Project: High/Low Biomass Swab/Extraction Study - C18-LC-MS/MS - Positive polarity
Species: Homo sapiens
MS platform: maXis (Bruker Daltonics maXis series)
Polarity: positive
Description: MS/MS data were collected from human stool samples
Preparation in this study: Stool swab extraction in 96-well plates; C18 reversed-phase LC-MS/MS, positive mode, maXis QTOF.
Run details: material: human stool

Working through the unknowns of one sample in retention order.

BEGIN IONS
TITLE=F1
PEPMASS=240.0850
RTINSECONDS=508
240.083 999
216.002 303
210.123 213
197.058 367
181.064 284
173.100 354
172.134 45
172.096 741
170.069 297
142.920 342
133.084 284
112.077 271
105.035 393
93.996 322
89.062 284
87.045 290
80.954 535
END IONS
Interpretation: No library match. No formula scored well. By mass alone: 112.077 C6H10NO+, 87.045 C4H7O2+.

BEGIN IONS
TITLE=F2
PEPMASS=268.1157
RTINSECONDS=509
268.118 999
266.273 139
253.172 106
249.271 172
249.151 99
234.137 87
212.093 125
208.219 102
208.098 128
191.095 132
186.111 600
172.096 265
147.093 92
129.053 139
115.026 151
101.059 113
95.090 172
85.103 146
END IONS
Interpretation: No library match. No formula scored well. By mass alone: 85.103 C6H13+.

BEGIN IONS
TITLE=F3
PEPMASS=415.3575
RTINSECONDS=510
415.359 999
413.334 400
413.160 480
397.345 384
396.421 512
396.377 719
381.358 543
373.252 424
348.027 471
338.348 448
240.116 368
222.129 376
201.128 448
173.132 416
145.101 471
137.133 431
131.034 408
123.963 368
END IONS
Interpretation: Ion formula probably C28H47O2+. This scan alone may not settle the call. Much of the strong signal is not assigned to this ion.

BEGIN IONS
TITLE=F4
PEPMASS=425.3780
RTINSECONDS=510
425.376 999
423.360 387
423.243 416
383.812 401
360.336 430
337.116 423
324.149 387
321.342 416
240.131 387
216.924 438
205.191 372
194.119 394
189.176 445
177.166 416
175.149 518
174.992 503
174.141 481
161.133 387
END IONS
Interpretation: The ion is C30H49O+. This scan alone may not settle the call. Much of the strong signal is not assigned to this ion.

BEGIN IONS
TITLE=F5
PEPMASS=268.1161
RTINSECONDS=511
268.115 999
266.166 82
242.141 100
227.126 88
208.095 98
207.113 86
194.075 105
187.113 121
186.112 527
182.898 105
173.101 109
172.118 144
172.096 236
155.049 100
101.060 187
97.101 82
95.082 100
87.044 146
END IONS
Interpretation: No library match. No formula scored well. Losses from the precursor: C2H4O2 to 208.095. By mass alone: 97.101 C7H13+, 87.044 C4H7O2+.

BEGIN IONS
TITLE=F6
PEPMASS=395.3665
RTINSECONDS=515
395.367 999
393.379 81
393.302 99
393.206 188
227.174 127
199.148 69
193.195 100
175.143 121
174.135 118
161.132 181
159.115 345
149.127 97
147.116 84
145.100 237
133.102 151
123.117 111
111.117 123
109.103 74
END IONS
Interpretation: Ion formula probably C29H47+.

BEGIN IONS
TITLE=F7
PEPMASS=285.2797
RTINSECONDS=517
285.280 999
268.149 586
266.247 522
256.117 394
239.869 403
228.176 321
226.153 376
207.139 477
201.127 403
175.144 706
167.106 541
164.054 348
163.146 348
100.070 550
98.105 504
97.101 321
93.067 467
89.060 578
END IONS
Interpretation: Ion formula probably C18H37O2+. This scan alone may not settle the call. Much of the strong signal is not assigned to this ion.

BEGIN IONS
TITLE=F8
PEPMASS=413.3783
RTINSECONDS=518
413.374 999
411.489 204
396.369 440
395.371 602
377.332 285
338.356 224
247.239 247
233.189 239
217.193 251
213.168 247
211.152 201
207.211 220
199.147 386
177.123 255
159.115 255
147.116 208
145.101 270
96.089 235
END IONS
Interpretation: Ion formula probably C29H49O+. Much of the strong signal is not assigned to this ion.

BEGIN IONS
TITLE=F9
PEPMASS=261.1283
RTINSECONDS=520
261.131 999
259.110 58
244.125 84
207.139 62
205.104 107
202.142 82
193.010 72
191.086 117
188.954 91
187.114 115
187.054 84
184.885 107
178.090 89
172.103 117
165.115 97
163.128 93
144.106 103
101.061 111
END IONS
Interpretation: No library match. Candidate ion formulas, none certain: C11H21N2O3S+ (55% of fragment height). By mass alone: 101.061 C5H9O2+.

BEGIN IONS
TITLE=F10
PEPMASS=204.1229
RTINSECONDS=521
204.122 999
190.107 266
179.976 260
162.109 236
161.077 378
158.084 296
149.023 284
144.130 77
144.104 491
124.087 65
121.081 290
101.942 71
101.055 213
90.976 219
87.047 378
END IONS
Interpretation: Ion formula probably C9H18NO4+. The call may need more than this one scan.

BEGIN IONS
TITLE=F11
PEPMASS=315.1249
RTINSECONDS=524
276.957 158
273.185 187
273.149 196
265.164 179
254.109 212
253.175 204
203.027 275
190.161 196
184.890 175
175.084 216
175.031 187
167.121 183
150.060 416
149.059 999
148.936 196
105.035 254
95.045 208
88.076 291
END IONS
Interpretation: Ion formula probably C18H19O5+. This scan alone may not settle the call. Much of the strong signal is not assigned to this ion.

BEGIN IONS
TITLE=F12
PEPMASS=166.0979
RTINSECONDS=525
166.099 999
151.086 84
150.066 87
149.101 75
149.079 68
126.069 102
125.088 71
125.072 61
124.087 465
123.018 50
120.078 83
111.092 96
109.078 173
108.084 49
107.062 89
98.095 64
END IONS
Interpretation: The ion is C8H12N3O+. This scan alone may not settle the call.

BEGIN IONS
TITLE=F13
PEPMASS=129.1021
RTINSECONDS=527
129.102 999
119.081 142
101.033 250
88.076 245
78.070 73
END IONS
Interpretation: Ion formula probably C6H13N2O+. This scan alone may not settle the call.

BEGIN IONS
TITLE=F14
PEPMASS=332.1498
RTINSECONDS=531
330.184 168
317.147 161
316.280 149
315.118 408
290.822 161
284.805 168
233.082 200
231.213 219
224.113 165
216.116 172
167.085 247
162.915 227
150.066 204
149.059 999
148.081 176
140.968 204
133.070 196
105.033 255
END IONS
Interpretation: Ion formula probably C18H22NO5+.

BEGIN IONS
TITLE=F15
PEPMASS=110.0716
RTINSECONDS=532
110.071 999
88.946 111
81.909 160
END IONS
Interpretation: The ion is C5H8N3+. This scan alone may not settle the call.
